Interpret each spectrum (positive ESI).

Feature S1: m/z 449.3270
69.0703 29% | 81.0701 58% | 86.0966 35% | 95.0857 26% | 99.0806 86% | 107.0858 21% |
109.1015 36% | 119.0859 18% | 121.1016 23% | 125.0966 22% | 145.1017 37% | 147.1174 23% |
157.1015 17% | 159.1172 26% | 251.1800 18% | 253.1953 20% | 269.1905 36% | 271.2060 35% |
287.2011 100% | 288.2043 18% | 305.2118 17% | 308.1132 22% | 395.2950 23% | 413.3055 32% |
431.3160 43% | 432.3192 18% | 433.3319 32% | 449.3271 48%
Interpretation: Neutral losses: H2O to 431.3160, 2 H2O to 413.3055, 3 H2O to 395.2950. Fragments with one fitting formula: 159.1172 C12H15+, 145.1017 C11H13+, 109.1015 C8H13+, 99.0806 C6H11O+, 95.0857 C7H11+, 86.0966 C5H12N+, 81.0701 C6H9+, 69.0703 C5H9+. Often a marker: 86.0966 (leucine or isoleucine immonium); isomers are possible. RT = 3.0 min

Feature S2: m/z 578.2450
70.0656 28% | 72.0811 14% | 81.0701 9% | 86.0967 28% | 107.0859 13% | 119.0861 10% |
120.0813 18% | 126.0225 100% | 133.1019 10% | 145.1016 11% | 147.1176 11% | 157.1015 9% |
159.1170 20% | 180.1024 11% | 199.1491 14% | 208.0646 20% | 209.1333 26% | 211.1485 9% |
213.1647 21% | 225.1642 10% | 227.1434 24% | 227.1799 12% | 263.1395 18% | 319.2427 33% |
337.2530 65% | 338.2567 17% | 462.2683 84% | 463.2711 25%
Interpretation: Tentatively 3-Sulfocholyltaurine, CC(CCC(=O)NCCS(=O)(=O)O)C1CCC2C3C(O)CC4CC(OS(=O)(=O)O)CCC4(C)C3CC(O)C12C or a related isomer (C26H45NO10S2, [M+H-H2O]+). Likely class: Steroids and steroid derivatives. Estimated probability 0.52. RT = 3.0 min.
Structure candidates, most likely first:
  3-Sulfocholyltaurine, CC(CCC(=O)NCCS(=O)(=O)O)C1CCC2C3C(O)CC4CC(OS(=O)(=O)O)CCC4(C)C3CC(O)C12C as [M+H-H2O]+, p=0.20
  CC(CCC(=O)NCCS(=O)(=O)O)C1CCC2C3C(OS(=O)(=O)O)CC4CC(O)CCC4(C)C3CC(O)C12C as [M+H-H2O]+, p=0.07
  CC(CCC(=O)NCCS(=O)(=O)O)C1CCC2C3C(O)C=C4CC(OS(=O)(=O)O)CCC4(C)C3CCC12C as [M+H]+, p=0.06
  something else, p=0.67

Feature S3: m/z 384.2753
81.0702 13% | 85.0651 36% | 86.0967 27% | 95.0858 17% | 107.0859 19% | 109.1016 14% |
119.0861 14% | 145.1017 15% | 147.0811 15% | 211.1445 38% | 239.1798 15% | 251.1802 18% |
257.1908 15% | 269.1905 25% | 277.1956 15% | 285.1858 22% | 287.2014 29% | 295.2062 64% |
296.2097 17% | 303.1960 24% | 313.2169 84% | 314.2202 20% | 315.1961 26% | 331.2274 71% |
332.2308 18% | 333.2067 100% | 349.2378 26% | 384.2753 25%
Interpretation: Neutral losses: H2O + NH3 to 349.2378. Composition C21H38NO5+; not identified further. Estimated probability 0.99. RT = 3.0 min

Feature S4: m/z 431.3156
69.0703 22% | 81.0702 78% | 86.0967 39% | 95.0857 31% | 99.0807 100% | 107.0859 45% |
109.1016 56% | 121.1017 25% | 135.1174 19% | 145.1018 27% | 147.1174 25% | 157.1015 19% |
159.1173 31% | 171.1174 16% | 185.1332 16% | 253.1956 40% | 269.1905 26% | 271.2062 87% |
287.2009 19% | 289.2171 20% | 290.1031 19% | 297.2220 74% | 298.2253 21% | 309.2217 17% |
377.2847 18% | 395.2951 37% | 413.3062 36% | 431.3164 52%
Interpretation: Neutral losses: H2O to 413.3062, 2 H2O to 395.2951, 3 H2O to 377.2847. Fragments with one fitting formula: 159.1173 C12H15+, 145.1018 C11H13+, 109.1016 C8H13+, 107.0859 C8H11+, 99.0807 C6H11O+, 95.0857 C7H11+, 86.0967 C5H12N+, 81.0702 C6H9+. Often a marker: 86.0967 (leucine or isoleucine immonium); isomers are possible. RT = 3.0 min

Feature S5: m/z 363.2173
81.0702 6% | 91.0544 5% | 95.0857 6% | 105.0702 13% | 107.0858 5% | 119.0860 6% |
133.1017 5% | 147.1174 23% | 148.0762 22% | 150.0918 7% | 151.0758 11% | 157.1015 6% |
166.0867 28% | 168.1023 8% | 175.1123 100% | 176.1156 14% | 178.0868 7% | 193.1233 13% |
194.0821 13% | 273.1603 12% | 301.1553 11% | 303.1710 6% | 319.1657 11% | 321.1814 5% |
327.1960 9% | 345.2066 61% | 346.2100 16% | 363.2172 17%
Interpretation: Neutral losses: H2O to 345.2066. Fragments with one fitting formula: 157.1015 C12H13+, 150.0918 C9H12NO+, 147.1174 C11H15+, 119.0860 C9H11+, 105.0702 C8H9+, 95.0857 C7H11+, 91.0544 C7H7+, 81.0702 C6H9+. RT = 3.1 min

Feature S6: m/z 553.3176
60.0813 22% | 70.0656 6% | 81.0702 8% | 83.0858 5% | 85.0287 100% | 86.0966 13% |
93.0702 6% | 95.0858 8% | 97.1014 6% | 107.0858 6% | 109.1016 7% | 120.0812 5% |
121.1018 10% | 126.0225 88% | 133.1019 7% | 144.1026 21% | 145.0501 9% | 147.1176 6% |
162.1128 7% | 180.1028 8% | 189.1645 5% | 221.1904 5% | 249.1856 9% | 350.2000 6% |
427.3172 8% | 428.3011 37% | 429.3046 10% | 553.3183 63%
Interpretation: Best ion formula, uncertain: C25H49N2O9S+. Estimated probability 0.56. RT = 3.2 min.
Structure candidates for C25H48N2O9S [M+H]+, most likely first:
  C[N+](C)(C)CC(CC(=O)[O-])OC(=O)CC(O)CCCCCCCCCCCCC(=O)NCCS(=O)(=O)O (in silico), p=0.12
  something else, p=0.88

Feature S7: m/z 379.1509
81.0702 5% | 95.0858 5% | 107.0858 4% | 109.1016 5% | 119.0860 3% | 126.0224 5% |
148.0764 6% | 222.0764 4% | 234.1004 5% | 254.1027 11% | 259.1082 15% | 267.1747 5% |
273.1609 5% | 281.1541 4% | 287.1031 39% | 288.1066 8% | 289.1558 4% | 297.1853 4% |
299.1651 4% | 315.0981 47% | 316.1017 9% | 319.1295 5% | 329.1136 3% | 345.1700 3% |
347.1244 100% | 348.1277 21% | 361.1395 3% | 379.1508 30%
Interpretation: Neutral losses: CH4O to 347.1244. Best ion formula, uncertain: C18H23N2O7+. Estimated probability 0.60. RT = 3.4 min

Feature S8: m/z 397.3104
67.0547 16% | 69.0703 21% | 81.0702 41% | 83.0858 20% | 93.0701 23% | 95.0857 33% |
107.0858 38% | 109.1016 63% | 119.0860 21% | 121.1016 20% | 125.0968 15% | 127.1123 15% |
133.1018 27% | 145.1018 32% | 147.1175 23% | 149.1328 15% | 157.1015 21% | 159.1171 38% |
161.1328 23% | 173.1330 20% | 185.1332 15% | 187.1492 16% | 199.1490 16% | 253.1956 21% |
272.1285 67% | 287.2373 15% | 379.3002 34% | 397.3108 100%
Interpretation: Neutral losses: H2O to 379.3002. Composition C27H41O2+; not identified further. Likely class: Steroids and steroid derivatives. Estimated probability 1.00. RT = 3.6 min

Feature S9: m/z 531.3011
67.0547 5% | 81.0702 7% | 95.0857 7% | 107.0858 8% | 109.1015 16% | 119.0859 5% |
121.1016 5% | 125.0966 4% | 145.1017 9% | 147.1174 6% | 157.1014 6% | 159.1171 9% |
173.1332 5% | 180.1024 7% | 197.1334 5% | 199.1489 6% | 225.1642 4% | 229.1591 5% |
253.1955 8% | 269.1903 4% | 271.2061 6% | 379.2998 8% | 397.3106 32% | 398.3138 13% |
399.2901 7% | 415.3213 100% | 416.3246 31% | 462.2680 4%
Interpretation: C27H47O8S+; most likely C27H46O8S as [M+H]+. No structure assigned. RT = 3.7 min

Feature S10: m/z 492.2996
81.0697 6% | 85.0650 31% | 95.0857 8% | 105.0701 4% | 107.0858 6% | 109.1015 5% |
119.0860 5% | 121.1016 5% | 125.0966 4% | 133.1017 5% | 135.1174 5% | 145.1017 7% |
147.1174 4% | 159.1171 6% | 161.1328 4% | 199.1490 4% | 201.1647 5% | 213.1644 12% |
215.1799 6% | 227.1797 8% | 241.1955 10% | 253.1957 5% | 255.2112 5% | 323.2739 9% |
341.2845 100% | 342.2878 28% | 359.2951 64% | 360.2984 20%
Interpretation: C24H46NO7S+; most likely C24H42O7S as [M+NH4]+. No structure assigned. RT = 3.7 min

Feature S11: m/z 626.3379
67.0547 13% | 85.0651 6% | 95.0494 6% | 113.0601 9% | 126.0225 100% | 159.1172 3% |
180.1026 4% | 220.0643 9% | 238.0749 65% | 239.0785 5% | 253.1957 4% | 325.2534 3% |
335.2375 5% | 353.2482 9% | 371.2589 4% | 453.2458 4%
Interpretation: Fragments with one fitting formula: 113.0601 C6H9O2+, 95.0494 C6H7O+, 85.0651 C5H9O+, 67.0547 C5H7+. RT = 3.8 min

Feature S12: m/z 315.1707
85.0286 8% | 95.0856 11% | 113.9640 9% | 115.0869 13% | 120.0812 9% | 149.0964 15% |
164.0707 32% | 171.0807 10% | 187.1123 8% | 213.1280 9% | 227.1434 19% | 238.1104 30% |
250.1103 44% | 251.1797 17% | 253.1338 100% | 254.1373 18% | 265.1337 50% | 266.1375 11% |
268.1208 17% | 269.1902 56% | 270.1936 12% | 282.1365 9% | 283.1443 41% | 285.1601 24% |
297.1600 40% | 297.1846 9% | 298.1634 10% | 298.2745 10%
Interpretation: Neutral losses: H2O to 297.1600, CH2O to 285.1601, CH4O to 283.1443. C18H23N2O3+; most likely C18H22N2O3 as [M+H]+. No structure assigned. Estimated probability 0.75. RT = 4.0 min

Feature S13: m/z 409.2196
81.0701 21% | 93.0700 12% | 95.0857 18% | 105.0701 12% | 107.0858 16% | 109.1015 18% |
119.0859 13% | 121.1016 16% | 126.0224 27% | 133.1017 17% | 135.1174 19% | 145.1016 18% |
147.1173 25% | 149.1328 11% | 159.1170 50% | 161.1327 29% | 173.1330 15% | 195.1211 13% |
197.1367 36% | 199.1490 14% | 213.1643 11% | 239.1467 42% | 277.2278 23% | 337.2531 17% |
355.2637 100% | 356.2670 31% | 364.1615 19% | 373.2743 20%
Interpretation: Neutral losses: C2H7N to 364.1615. Fragments with one fitting formula: 161.1327 C12H17+, 159.1170 C12H15+, 147.1173 C11H15+, 145.1016 C11H13+, 135.1174 C10H15+, 109.1015 C8H13+, 95.0857 C7H11+, 81.0701 C6H9+. RT = 4.1 min

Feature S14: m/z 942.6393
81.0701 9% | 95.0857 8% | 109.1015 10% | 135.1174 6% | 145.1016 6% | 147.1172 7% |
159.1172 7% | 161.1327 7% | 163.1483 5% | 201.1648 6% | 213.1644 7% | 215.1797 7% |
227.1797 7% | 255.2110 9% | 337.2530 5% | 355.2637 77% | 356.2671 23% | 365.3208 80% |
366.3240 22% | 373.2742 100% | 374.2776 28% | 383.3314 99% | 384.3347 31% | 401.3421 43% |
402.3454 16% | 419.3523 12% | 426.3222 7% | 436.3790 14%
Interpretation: Fragments with one fitting formula: 161.1327 C12H17+, 159.1172 C12H15+, 147.1172 C11H15+, 145.1016 C11H13+, 135.1174 C10H15+, 109.1015 C8H13+, 95.0857 C7H11+, 81.0701 C6H9+. RT = 4.2 min

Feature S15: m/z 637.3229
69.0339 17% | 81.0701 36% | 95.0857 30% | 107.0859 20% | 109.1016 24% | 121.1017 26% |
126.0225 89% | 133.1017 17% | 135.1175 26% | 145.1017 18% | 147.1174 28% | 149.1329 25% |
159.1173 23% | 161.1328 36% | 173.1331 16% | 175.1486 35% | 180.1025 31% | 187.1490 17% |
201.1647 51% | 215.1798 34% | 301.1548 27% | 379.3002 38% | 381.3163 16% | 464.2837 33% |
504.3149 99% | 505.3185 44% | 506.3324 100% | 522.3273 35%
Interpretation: Fragments with one fitting formula: 161.1328 C12H17+, 149.1329 C11H17+, 147.1174 C11H15+, 135.1175 C10H15+, 121.1017 C9H13+, 109.1016 C8H13+, 95.0857 C7H11+, 81.0701 C6H9+. RT = 4.4 min

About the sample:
Source: Mus musculus
Mass spectrometer: Q-Exactive
This injection: material: feces
Title: assorted dataset
